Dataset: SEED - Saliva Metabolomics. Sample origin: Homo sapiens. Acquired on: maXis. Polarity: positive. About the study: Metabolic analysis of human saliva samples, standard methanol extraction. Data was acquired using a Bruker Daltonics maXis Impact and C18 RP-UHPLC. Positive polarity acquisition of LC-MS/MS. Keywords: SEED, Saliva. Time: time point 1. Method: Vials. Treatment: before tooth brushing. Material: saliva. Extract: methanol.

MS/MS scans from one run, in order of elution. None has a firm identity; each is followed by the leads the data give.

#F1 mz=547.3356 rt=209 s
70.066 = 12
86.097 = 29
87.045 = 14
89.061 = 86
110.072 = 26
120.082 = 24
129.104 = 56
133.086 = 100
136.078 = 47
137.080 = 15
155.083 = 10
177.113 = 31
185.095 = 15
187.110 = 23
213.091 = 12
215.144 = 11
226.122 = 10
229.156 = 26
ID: Fragments with one fitting formula: 129.104 C6H13N2O+, 120.082 C8H10N+, 89.061 C4H9O2+, 87.045 C4H7O2+, 86.097 C5H12N+, 70.066 C4H8N+. Commonly read as 120.082 (phenylalanine immonium), 89.061 (polyethylene glycol unit), 86.097 (leucine or isoleucine immonium), though other structures fit. Formula: undetermined. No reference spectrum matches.

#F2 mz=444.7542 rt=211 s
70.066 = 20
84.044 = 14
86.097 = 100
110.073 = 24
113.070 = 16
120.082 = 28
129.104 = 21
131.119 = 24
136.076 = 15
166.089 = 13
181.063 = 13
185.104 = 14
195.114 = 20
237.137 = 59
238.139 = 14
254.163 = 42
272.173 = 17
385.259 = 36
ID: Fragments with one fitting formula: 131.119 C6H15N2O+, 120.082 C8H10N+, 86.097 C5H12N+, 70.066 C4H8N+. Commonly read as 120.082 (phenylalanine immonium), 86.097 (leucine or isoleucine immonium), 70.066 (proline immonium), though other structures fit. Formula: undetermined. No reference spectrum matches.

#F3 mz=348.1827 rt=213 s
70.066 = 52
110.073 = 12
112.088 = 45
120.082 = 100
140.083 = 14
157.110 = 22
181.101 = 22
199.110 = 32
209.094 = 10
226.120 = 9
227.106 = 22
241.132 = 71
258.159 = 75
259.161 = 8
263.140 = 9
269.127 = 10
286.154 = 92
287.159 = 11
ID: Fragments with one fitting formula: 120.082 C8H10N+, 70.066 C4H8N+. Commonly read as 120.082 (phenylalanine immonium), 70.066 (proline immonium), though other structures fit. Formula: undetermined. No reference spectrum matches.
